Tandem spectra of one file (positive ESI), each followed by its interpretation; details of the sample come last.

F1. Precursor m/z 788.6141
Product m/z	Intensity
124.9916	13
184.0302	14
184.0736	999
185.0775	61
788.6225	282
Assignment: Ion C44H87NO8P+, likely [M+H]+ of C44H86NO8P; structure open. Eluted at 295 s. Collision energy 20.

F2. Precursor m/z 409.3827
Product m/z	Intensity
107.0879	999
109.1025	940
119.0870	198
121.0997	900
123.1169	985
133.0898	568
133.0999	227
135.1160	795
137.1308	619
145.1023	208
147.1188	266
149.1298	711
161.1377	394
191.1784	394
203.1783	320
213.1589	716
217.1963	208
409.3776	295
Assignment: Tentative composition C30H49+. A better scan would help confirm this. Some main peaks are unassigned, so the spectrum may be mixed. Eluted at 296 s. Collision energy 20.

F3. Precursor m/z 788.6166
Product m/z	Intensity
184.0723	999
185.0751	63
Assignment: Ion C44H87NO8P+, likely [M+H]+ of C44H86NO8P; structure open. A better scan would help confirm this. Eluted at 296 s. Collision energy 20.

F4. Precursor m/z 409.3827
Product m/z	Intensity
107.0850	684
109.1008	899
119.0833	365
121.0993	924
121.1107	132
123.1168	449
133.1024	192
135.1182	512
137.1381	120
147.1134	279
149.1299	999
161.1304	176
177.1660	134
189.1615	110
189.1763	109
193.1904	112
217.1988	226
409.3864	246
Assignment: The ion is C30H49+. A better scan would help confirm this. Some main peaks are unassigned, so the spectrum may be mixed. Eluted at 296 s. Collision energy 20.

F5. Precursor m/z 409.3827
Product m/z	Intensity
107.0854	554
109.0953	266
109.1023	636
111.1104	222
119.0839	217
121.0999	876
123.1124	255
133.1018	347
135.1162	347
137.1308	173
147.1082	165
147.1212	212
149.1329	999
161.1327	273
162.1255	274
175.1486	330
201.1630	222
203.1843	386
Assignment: The ion is C30H49+. A better scan would help confirm this. Eluted at 297 s. Collision energy 20.

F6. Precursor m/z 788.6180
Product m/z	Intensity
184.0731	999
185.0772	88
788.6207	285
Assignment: Ion C44H87NO8P+, likely [M+H]+ of C44H86NO8P; structure open. Eluted at 297 s. Collision energy 20.

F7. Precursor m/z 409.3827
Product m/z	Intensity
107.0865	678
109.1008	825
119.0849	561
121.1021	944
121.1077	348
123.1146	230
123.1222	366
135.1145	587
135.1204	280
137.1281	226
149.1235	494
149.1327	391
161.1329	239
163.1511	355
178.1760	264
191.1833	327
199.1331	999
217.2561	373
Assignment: Tentative composition C30H49+. Some main peaks are unassigned, so the spectrum may be mixed. Eluted at 297 s. Collision energy 20.

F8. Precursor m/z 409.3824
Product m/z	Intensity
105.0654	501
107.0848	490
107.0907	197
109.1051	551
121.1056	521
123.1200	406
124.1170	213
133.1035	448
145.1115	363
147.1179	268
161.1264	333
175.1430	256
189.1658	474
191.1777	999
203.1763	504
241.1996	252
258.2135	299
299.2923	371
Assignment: Tentative composition C30H49+. Some main peaks are unassigned, so the spectrum may be mixed. Eluted at 298 s. Collision energy 20.

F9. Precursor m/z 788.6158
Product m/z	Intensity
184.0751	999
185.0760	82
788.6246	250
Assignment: Ion C44H87NO8P+, likely [M+H]+ of C44H86NO8P; structure open. Eluted at 299 s. Collision energy 20.

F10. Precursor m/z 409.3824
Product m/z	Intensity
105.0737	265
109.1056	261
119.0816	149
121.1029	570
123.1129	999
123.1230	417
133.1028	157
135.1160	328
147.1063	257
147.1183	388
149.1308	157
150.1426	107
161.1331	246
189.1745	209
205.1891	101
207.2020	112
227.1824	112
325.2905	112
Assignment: Tentative composition C30H49+. Some main peaks are unassigned, so the spectrum may be mixed. Eluted at 299 s. Collision energy 20.

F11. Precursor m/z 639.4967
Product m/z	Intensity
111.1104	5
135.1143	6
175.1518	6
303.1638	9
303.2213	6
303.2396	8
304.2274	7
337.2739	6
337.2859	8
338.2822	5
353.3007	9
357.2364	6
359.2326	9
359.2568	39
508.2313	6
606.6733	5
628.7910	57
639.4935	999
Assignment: Tentative composition C41H67O5+. Eluted at 300 s. Collision energy 20.

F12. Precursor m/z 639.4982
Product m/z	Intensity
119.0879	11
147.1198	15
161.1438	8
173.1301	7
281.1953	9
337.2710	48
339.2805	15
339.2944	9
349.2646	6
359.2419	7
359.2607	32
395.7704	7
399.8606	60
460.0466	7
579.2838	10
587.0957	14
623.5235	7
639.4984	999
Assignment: Tentative composition C41H67O5+. Eluted at 301 s. Collision energy 20.

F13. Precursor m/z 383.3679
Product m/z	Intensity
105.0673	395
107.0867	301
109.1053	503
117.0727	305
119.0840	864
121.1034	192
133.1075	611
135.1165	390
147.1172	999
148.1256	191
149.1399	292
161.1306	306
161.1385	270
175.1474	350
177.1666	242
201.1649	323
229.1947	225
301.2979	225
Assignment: Tentative composition C28H47+. A better scan would help confirm this. Some main peaks are unassigned, so the spectrum may be mixed. Eluted at 303 s. Collision energy 20.

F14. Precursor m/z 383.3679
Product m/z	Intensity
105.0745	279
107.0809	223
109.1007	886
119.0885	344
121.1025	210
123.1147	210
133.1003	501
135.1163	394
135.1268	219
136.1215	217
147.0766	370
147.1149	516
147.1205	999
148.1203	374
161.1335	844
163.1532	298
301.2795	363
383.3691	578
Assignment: Tentative composition C28H47+. A better scan would help confirm this. Some main peaks are unassigned, so the spectrum may be mixed. Eluted at 303 s. Collision energy 20.

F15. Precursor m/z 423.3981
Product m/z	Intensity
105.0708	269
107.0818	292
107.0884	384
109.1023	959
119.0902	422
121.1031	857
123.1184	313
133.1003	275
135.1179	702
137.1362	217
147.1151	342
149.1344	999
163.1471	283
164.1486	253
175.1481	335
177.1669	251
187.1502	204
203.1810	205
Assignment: Tentative composition C31H51+. A better scan would help confirm this. Some main peaks are unassigned, so the spectrum may be mixed. Eluted at 305 s. Collision energy 20.

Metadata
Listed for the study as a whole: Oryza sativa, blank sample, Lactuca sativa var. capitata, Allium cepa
Instrument: Waters Xevo G2 Q-Tof
Sample metadata: cultivar: Kasalath; organism: Oryza sativa; tissue: caryopsis
Title: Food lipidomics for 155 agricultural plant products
